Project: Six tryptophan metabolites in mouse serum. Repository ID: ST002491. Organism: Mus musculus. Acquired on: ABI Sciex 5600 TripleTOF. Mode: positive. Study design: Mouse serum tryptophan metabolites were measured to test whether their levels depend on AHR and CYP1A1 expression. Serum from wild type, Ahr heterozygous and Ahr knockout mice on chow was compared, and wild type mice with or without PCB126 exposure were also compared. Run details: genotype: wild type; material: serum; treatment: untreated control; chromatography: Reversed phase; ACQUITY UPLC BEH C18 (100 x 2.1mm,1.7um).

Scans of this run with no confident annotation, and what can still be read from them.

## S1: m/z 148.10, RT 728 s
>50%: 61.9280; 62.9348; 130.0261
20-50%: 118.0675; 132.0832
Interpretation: Reads as inorganic or metal-containing ion. A better scan would help confirm this. Confidence 0.78.

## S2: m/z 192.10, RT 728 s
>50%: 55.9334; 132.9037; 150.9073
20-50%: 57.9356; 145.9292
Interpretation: Reads as inorganic or metal-containing ion. A better scan would help confirm this. Confidence 0.78.

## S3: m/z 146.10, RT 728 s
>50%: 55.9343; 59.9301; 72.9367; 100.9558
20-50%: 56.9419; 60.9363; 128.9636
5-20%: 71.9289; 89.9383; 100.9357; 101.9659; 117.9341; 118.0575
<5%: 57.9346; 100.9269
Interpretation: Reads as inorganic or metal-containing ion. Confidence 0.80.

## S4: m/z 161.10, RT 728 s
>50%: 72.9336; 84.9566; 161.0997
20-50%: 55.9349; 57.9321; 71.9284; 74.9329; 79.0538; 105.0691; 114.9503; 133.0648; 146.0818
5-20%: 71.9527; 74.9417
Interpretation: Reads as inorganic or metal-containing ion. A better scan would help confirm this. Confidence 0.78.

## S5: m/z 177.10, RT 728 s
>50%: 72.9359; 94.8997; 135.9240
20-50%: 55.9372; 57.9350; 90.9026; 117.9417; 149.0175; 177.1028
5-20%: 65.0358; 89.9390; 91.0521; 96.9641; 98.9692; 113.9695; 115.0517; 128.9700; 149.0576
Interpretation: Reads as inorganic or metal-containing ion. Confidence 0.80.

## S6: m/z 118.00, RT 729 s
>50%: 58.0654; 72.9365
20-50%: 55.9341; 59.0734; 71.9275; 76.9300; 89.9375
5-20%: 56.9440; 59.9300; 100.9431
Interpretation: Reads as inorganic or metal-containing ion. Confidence 0.80.

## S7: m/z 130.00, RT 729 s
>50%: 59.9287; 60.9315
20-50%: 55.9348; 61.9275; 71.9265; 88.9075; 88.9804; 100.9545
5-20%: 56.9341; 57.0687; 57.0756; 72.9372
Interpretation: Reads as inorganic or metal-containing ion. A better scan would help confirm this. Confidence 0.78.

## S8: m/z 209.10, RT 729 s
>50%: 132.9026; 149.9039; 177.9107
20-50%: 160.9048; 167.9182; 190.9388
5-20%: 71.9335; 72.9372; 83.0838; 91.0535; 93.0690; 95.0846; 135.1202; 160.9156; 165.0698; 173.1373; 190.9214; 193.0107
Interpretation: Reads as inorganic or metal-containing ion. A better scan would help confirm this. Confidence 0.78.

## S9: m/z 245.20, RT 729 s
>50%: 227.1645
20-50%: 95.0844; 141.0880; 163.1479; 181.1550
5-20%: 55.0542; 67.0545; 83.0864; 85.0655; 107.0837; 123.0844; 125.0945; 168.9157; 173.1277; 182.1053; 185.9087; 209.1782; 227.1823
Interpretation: Reads as inorganic or metal-containing ion. A better scan would help confirm this. Confidence 0.78.

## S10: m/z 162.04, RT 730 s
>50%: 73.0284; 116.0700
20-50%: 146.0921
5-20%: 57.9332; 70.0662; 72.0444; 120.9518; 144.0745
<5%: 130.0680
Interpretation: Not annotated.

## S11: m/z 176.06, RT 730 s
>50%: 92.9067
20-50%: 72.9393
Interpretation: Reads as inorganic or metal-containing ion. A better scan would help confirm this. Confidence 0.78.

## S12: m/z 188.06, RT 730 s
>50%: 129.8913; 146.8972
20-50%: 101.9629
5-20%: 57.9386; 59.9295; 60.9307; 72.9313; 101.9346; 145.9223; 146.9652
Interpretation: Reads as inorganic or metal-containing ion. Confidence 0.80.

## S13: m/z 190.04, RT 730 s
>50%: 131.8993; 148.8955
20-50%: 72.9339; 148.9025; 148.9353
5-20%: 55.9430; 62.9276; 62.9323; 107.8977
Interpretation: Reads as inorganic or metal-containing ion. Confidence 0.80.

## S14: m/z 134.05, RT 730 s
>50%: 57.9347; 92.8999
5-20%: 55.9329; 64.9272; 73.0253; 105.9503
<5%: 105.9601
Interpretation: Reads as inorganic or metal-containing ion. Confidence 0.80.

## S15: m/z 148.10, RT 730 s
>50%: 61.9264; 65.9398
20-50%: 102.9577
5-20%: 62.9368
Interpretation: Reads as inorganic or metal-containing ion. A better scan would help confirm this. Confidence 0.78.

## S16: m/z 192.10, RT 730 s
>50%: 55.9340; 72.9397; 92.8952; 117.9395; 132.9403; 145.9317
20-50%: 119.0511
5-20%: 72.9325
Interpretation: Reads as inorganic or metal-containing ion. A better scan would help confirm this. Confidence 0.78.

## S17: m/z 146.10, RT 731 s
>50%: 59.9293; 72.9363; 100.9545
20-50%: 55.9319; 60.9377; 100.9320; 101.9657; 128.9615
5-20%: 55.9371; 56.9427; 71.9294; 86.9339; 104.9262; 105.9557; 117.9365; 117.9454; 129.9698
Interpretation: Reads as inorganic or metal-containing ion. Confidence 0.80.

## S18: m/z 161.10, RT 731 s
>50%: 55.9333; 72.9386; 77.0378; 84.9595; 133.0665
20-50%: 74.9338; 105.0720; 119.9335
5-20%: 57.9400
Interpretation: Reads as inorganic or metal-containing ion. A better scan would help confirm this. Confidence 0.78.

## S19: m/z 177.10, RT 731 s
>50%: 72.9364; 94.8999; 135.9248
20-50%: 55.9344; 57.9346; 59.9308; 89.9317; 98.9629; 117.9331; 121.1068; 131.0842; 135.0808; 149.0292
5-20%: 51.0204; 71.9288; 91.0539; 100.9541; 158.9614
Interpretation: Reads as inorganic or metal-containing ion. A better scan would help confirm this. Confidence 0.78.

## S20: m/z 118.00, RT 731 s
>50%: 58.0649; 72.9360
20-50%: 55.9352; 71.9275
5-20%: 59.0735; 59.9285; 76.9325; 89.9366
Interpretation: Reads as inorganic or metal-containing ion. Confidence 0.80.

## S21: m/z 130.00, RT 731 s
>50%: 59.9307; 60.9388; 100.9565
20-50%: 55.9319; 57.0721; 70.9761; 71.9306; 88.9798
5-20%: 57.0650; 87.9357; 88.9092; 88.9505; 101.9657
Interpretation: Reads as inorganic or metal-containing ion. Confidence 0.80.

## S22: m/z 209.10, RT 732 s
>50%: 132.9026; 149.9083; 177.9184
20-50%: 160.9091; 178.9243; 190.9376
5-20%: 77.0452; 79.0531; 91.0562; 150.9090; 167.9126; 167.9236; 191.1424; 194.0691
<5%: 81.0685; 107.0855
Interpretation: Reads as inorganic or metal-containing ion. Confidence 0.80.

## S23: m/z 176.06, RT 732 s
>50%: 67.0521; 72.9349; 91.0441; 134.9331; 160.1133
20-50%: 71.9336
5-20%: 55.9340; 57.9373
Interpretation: Reads as inorganic or metal-containing ion. A better scan would help confirm this. Confidence 0.78.

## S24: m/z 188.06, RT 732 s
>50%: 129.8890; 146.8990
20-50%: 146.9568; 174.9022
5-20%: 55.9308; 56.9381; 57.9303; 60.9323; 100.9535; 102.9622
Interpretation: Reads as inorganic or metal-containing ion. Confidence 0.80.

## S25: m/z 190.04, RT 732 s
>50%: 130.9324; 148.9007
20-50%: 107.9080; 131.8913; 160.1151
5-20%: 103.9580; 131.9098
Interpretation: Reads as inorganic or metal-containing ion. A better scan would help confirm this. Confidence 0.78.
